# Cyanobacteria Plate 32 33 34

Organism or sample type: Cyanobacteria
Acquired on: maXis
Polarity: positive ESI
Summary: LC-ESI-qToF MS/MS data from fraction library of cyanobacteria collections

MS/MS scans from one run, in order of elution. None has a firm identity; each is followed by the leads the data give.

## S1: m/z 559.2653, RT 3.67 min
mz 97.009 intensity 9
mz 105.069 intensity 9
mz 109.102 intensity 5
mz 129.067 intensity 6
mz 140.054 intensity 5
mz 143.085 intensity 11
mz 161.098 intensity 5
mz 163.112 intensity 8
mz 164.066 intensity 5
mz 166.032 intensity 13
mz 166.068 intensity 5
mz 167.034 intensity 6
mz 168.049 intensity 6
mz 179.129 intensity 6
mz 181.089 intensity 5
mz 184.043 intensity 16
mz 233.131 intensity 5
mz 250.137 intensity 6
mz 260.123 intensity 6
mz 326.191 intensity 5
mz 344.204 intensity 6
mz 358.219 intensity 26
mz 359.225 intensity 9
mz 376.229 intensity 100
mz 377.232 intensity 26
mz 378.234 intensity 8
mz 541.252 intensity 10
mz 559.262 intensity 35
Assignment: Losses from the precursor: H2O to 541.252. By mass alone: 163.112 C11H15O+, 143.085 C11H11+, 109.102 C8H13+, 105.069 C8H9+.

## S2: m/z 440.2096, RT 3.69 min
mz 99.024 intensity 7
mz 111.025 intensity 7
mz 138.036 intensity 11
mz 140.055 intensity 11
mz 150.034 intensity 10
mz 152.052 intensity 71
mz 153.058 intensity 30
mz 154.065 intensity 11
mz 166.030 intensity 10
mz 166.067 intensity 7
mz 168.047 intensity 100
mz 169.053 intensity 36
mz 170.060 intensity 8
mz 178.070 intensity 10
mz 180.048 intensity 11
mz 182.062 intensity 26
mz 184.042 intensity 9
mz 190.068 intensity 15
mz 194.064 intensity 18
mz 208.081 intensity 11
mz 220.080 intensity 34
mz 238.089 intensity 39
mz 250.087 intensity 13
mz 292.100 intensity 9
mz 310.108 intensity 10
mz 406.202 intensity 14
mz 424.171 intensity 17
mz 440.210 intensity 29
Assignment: Ranked ion formulas (unconfirmed): C22H34NO6S+ 0.30.

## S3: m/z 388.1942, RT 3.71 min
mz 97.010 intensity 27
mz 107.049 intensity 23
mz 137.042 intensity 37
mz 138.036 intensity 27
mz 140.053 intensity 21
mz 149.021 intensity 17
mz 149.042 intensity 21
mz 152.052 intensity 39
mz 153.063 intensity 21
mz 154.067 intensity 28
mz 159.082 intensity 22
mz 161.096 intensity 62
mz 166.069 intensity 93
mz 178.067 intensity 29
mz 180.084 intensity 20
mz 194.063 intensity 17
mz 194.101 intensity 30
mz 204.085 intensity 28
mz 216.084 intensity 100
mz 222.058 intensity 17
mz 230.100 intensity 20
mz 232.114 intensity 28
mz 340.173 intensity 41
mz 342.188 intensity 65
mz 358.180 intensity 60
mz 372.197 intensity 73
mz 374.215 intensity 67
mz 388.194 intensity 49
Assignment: Tentative composition C22H30NO3S+.
Peak formulas, by exact mass: 97.010: C5H5S+ | 107.049: C7H7O+ | 137.042: C8H9S+ | 138.036: C7H8NS+ | 140.053: C7H10NS+ | 149.042: C9H9S+ | 161.096: C11H13O+ | 180.084: C10H14NS+ | 194.063: C10H12NOS+ | 194.101: C11H16NS+ | 204.085: C12H14NS+ | 216.084: C13H14NS+ | 222.058: C11H12NO2S+ | 230.100: C14H16NS+ | 232.114: C14H18NS+ | 340.173: C21H26NOS+ (CH4O2 lost) | 342.188: C21H28NOS+ (CH2O2 lost) | 388.194: precursor

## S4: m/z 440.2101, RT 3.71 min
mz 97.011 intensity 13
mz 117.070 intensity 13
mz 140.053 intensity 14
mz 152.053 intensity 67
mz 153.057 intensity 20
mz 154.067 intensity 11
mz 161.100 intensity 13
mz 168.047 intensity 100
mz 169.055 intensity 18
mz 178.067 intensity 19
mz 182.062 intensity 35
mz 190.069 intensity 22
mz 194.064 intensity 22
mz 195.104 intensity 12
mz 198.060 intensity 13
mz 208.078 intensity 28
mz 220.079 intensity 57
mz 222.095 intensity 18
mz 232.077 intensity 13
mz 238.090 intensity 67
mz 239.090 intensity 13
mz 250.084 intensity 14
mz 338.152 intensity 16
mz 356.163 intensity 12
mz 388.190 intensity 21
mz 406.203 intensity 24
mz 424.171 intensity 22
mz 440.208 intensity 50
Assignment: By mass alone: 117.070 C9H9+. Ranked ion formulas (unconfirmed): C22H34NO6S+ 0.41.

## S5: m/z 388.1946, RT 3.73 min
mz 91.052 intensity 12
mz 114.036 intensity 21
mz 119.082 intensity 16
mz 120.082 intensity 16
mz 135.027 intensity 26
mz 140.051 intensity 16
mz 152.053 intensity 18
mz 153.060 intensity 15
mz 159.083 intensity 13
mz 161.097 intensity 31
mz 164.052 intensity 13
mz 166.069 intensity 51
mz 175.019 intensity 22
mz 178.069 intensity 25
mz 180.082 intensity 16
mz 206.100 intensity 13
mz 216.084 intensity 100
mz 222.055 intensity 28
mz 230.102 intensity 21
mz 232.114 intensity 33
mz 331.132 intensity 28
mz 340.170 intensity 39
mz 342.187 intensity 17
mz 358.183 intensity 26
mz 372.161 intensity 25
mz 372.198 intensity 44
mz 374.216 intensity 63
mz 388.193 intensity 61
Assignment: Tentative composition C22H30NO3S+.
Peak formulas, by exact mass: 114.036: C5H8NS+ | 135.027: C8H7S+ | 153.060: C8H11NS+• | 159.083: C8H15OS+ | 161.097: C11H13O+ | 164.052: C9H10NS+ | 178.069: C10H12NS+ | 206.100: C12H16NS+ | 216.084: C13H14NS+ | 342.187: C21H28NOS+ (CH2O2 lost) | 358.183: C21H28NO2S+ (CH2O lost) | 372.161: C21H26NO3S+ (CH4 lost) | 388.193: precursor

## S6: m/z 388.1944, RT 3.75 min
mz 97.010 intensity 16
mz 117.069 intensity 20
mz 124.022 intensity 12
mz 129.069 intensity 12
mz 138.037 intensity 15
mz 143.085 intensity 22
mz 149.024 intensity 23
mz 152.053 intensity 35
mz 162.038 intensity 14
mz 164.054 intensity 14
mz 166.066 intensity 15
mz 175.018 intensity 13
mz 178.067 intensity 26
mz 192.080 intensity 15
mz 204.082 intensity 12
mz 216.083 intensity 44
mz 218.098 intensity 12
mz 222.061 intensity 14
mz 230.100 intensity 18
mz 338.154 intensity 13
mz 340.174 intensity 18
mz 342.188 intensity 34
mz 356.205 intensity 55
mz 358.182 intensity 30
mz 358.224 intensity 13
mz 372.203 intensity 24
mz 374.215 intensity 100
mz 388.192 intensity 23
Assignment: Tentative composition C22H30NO3S+. This scan alone may not settle the call.
Peak formulas, by exact mass: 97.010: C5H5S+ | 117.069: C9H9+ | 124.022: C6H6NS+ | 129.069: C10H9+ | 138.037: C7H8NS+ | 143.085: C11H11+ | 149.024: C8H5O3+ | 162.038: C9H8NS+ | 178.067: C10H12NS+ | 192.080: C14H10N+ | 216.083: C13H14NS+ | 230.100: C14H16NS+ | 340.174: C21H26NOS+ (CH4O2 lost) | 342.188: C21H28NOS+ (CH2O2 lost) | 358.182: C21H28NO2S+ (CH2O lost) | 388.192: precursor

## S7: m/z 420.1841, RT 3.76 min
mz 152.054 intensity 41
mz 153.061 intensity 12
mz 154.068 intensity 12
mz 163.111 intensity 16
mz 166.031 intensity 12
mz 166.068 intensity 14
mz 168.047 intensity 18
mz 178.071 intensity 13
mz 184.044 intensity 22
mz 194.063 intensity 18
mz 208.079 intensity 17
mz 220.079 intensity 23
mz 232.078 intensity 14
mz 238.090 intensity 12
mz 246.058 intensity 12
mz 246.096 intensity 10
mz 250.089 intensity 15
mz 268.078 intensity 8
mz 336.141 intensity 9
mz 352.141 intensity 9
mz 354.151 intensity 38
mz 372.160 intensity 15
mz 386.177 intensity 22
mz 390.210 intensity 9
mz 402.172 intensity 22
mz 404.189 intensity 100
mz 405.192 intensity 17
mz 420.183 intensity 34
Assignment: Losses from the precursor: H2O to 402.172. Ranked ion formulas (unconfirmed): C22H30NO5S+ 0.77. Under C22H30NO5S+: assigned ions: 402.172 C22H28NO4S+, 372.160 C21H26NO3S+, 354.151 C21H24NO2S+, 336.141 C21H22NOS+, 250.089 C13H16NO2S+, 246.096 C14H16NOS+, 246.058 C13H12NO2S+, 238.090 C12H16NO2S+, 232.078 C13H14NOS+, 220.079 C12H14NOS+, 208.079 C11H14NOS+, 194.063 C10H12NOS+, 184.044 C8H10NO2S+, 178.071 C6H12NO5+, 168.047 C8H10NOS+, 163.111 C11H15O+, 154.068 C8H12NS+.

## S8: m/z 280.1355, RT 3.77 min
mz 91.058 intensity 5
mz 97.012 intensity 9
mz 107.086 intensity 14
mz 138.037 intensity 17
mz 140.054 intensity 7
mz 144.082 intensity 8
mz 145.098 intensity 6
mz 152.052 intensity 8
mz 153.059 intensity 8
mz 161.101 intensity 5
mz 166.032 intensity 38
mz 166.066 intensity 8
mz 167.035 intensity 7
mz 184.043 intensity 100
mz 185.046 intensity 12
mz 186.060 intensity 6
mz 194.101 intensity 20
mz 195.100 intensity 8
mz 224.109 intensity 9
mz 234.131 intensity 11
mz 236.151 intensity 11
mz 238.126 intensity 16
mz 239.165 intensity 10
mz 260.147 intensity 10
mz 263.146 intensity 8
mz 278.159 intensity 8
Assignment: Losses from the precursor: CH2O2 to 234.131. Ranked ion formulas (unconfirmed): C15H22NO2S+ 0.56. The first would be C15H21NO2S as [M+H]+. Under C15H22NO2S+: assigned ions: 238.126 C13H20NOS+, 234.131 C14H20NS+, 224.109 C12H18NOS+, 194.101 C11H16NS+, 184.043 C8H10NO2S+, 166.032 C8H8NOS+, 138.037 C7H8NS+, 107.086 C8H11+, 97.012 C5H5S+, 91.058 C4H11S+.
